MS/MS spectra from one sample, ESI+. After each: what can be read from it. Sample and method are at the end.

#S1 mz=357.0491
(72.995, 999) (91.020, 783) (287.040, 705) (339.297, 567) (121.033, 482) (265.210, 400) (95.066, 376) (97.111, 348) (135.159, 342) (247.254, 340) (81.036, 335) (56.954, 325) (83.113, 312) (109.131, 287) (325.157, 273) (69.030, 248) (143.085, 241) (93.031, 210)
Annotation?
Reads as siloxane background ion. This scan alone may not settle the call. Estimated probability 0.93. tR 876 s.

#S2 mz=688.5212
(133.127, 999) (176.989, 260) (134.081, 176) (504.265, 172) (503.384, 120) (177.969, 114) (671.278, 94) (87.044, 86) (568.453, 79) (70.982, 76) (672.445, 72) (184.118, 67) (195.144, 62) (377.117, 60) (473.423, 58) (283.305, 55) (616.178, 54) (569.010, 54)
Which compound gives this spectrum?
Ion formula probably C34H74NO12+. This scan alone may not settle the call. Much of the strong signal is not assigned to this ion. tR 876 s.

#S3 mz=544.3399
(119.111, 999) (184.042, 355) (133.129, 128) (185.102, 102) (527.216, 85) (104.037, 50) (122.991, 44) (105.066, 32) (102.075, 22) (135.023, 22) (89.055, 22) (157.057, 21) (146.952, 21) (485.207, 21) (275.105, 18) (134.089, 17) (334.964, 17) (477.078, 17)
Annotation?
Ion formula probably C28H51NO7P+. This scan alone may not settle the call. Much of the strong signal is not assigned to this ion. tR 876 s.

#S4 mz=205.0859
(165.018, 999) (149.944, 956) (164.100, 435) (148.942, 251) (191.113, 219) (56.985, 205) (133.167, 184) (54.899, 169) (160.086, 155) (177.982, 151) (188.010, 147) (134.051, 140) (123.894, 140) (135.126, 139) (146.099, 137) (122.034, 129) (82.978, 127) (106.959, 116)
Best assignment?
Ion formula probably C12H13O3+. Much of the strong signal is not assigned to this ion. tR 876 s.

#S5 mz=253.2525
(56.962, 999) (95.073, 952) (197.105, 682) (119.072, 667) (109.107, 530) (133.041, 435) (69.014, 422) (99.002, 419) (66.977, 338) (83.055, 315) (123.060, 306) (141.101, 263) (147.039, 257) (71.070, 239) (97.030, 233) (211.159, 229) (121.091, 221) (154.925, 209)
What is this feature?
Formula: undetermined. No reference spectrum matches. tR 876 s.

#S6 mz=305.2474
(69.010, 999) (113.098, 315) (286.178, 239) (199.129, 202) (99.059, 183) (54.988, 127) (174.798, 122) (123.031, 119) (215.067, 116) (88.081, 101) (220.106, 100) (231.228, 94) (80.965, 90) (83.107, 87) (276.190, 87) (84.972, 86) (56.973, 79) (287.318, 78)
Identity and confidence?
Ion formula probably C20H33O2+. Much of the strong signal is not assigned to this ion. tR 876 s.

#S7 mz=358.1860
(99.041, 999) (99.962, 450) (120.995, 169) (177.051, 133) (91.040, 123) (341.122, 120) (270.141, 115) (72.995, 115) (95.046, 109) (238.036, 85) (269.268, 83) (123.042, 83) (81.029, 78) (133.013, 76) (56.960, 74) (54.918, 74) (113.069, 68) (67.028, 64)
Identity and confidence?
Ion formula probably C17H28NO7+. Much of the strong signal is not assigned to this ion. tR 877 s.

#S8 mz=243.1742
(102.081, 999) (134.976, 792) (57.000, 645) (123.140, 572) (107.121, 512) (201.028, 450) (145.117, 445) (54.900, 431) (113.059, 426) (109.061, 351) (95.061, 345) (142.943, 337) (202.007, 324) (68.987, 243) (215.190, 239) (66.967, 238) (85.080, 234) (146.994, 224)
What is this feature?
Formula: undetermined. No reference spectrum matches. tR 877 s.

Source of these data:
Species: Homo sapiens
Mass spectrometer: Orbitrap Eclipse
Method: MS/MS in quadrupole linear ion trap
Material: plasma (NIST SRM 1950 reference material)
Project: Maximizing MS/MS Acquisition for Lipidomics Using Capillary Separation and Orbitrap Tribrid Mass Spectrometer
Tags: lipidomics, nanoLC, tribrid instrument
